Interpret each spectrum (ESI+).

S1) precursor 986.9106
687.7642 : 100.0
603.6769 : 34.1
715.7925 : 31.4
970.0510 : 29.6
575.6463 : 23.1
713.8125 : 16.2
577.6481 : 13.4
685.7803 : 6.7
659.7607 : 6.2
605.6916 : 5.1
631.7118 : 4.7 <C45H91+>
689.7875 : 4.4
661.7482 : 3.1
Annotation: Ion formula probably C63H120NO6+. Observed at 1814 s.

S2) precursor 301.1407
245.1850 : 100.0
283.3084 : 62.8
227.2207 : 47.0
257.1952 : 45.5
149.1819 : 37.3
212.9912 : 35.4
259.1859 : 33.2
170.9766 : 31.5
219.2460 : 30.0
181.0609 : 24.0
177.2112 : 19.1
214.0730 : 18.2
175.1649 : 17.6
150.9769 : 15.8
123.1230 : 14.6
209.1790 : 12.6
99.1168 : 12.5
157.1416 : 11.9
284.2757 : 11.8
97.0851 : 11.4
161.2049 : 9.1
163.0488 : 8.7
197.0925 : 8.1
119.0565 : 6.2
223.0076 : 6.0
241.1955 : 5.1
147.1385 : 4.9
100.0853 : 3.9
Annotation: Ion formula C16H22NaO4+; adduct and structure open. Another ion of the same compound would help confirm this. Much of the strong signal is not assigned to this ion. Observed at 1815 s.

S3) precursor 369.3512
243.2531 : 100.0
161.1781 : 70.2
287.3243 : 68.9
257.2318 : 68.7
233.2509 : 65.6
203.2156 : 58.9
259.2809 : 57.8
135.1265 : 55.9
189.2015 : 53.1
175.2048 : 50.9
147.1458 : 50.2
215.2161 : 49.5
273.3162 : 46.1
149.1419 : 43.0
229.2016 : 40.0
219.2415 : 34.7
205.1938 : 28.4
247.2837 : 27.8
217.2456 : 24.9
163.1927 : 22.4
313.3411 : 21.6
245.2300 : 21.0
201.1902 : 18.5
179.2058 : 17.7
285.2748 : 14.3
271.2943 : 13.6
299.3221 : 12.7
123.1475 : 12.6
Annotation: Ion formula C27H45+; adduct and structure open. A better scan would help confirm this. Much of the strong signal is not assigned to this ion. Observed at 1815 s.

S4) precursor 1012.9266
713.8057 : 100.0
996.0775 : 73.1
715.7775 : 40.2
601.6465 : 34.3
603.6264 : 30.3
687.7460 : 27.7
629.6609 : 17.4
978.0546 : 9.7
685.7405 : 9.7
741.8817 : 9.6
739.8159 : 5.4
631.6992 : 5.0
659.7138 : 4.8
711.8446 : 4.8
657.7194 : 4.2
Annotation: Ion formula probably C65H122NO6+. Observed at 1815 s.

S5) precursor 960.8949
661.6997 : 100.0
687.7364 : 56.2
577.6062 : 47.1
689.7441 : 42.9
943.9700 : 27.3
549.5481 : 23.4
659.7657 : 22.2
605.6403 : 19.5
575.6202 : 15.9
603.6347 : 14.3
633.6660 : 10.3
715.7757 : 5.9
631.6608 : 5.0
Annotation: Ion formula probably C61H118NO6+. Observed at 1817 s.

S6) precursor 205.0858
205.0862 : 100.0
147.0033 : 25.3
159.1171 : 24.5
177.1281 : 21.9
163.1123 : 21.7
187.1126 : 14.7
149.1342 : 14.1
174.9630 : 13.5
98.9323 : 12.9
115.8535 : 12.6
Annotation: Ion formula probably C12H13O3+. A better scan would help confirm this. Observed at 1817 s.

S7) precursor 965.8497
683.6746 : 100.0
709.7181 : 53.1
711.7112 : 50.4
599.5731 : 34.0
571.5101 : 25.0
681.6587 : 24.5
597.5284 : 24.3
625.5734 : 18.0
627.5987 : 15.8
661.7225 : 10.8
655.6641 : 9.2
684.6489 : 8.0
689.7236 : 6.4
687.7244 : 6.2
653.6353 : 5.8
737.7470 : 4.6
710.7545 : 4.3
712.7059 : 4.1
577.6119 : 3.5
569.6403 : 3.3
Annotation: Ion formula C61H114NaO6+; adduct and structure open. A better scan would help confirm this. Observed at 1820 s.

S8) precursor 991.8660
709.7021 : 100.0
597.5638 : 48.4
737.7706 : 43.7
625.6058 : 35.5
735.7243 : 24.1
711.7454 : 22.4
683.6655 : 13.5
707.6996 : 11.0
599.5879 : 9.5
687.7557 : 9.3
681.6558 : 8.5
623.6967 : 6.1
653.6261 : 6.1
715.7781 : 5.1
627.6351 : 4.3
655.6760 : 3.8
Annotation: Ion formula C63H116NaO6+; adduct and structure open. A better scan would help confirm this. Observed at 1821 s.

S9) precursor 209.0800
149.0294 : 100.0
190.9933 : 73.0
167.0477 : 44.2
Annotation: Ion formula probably C11H13O4+. A better scan would help confirm this. Much of the strong signal is not assigned to this ion. Observed at 1822 s.

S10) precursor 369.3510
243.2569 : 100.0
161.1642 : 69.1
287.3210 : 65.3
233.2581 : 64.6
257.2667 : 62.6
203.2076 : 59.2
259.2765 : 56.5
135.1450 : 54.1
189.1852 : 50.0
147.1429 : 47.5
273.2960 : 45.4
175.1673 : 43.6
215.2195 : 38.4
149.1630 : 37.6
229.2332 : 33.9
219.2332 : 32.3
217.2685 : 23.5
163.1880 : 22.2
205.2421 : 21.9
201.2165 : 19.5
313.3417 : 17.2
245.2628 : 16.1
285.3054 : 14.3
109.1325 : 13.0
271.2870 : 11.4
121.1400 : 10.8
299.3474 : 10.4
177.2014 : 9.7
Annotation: Ion formula C27H45+; adduct and structure open. A better scan would help confirm this. Much of the strong signal is not assigned to this ion. Observed at 1823 s.

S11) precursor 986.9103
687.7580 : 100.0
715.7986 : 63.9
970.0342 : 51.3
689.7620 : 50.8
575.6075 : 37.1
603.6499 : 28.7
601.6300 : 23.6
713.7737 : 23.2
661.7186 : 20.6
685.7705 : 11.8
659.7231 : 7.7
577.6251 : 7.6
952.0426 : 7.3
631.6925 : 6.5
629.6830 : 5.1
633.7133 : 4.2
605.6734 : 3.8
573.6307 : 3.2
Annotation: Ion formula probably C63H120NO6+. A better scan would help confirm this. Observed at 1824 s.

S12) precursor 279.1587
149.0235 : 100.0 <C8H5O3+>
279.1568 : 13.7 <precursor>
Annotation: C16H23O4+; most likely C16H22O4 as [M+H]+. No structure assigned. Likely class: Benzene and substituted derivatives. Observed at 1826 s.
Candidates for C16H22O4 [M+H]+, with the chance of each: Dibutyl phthalate, CCCCOC(=O)c1ccccc1C(=O)OCCCC, p=27%; Diisobutyl phthalate, CC(C)COC(=O)c1ccccc1C(=O)OCC(C)C, p=8%; Octyl hydrogen phthalate, CCCCCCCCOC(=O)c1ccccc1C(=O)O, p=7%; something else, p=58%

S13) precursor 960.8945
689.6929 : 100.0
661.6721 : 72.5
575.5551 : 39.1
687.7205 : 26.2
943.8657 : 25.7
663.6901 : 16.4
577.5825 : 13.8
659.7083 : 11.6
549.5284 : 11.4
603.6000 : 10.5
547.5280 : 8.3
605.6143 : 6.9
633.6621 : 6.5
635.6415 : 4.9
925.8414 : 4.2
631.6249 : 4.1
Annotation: Ion formula probably C61H118NO6+. Observed at 1827 s.

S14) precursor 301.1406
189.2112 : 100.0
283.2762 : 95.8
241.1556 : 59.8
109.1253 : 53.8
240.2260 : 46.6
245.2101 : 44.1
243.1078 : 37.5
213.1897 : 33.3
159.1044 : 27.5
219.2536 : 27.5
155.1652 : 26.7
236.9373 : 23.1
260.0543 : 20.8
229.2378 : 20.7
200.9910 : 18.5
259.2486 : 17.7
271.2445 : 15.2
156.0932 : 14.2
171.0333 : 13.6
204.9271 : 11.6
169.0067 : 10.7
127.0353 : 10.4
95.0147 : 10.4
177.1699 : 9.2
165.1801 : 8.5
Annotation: Ion formula probably C16H22NaO4+. Much of the strong signal is not assigned to this ion. Observed at 1833 s.

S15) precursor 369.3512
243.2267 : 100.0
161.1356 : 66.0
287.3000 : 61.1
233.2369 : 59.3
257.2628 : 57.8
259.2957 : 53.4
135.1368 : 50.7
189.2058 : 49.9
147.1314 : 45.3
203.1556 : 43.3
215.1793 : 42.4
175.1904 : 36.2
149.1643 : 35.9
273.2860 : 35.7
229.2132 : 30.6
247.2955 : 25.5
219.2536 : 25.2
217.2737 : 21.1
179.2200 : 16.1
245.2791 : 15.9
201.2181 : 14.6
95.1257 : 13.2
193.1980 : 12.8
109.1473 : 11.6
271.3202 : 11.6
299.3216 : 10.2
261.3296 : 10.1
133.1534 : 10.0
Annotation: Ion formula C27H45+; adduct and structure open. A better scan would help confirm this. Much of the strong signal is not assigned to this ion. Observed at 1833 s.

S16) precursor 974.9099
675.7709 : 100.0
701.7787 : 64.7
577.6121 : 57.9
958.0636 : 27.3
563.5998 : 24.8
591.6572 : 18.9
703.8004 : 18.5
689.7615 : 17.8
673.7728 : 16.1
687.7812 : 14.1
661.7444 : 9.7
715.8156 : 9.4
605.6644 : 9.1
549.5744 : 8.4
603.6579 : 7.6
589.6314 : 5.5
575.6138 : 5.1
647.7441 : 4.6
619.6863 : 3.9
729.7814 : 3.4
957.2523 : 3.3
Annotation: Ion formula probably C62H120NO6+. Observed at 1838 s.

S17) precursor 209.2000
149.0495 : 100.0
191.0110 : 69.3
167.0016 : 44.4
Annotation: Likely siloxane background ion. A better scan would help confirm this. Observed at 1841 s.

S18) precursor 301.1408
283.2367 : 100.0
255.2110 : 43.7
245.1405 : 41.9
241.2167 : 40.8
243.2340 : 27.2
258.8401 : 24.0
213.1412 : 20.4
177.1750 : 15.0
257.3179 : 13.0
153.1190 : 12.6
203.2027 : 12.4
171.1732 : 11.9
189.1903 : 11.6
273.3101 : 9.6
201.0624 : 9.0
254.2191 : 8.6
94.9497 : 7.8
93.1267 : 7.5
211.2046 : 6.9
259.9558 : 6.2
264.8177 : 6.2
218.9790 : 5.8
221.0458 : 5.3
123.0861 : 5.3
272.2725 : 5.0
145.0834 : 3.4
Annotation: Ion formula probably C16H22NaO4+. A better scan would help confirm this. Much of the strong signal is not assigned to this ion. Observed at 1845 s.

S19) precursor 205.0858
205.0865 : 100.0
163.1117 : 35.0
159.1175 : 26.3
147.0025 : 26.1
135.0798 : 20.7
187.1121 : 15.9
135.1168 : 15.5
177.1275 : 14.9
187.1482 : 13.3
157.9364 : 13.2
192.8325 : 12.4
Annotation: Ion formula probably C12H13O3+. A better scan would help confirm this. Observed at 1845 s.

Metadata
Organism or sample type: Homo sapiens
Instrument: LTQ Orbitrap Velos
Sample metadata: treatment: Ebola virus infection; method: lipidomics LC-MS/MS positive mode, LTQ Orbitrap Velos; time: 72 h; material: hepatocarcinoma cell line cells; extract: chloroform/methanol lipid phase (MPLEx)
Project: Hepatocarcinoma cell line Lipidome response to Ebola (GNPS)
Keywords: omics, lipidomics, Ebola
Repository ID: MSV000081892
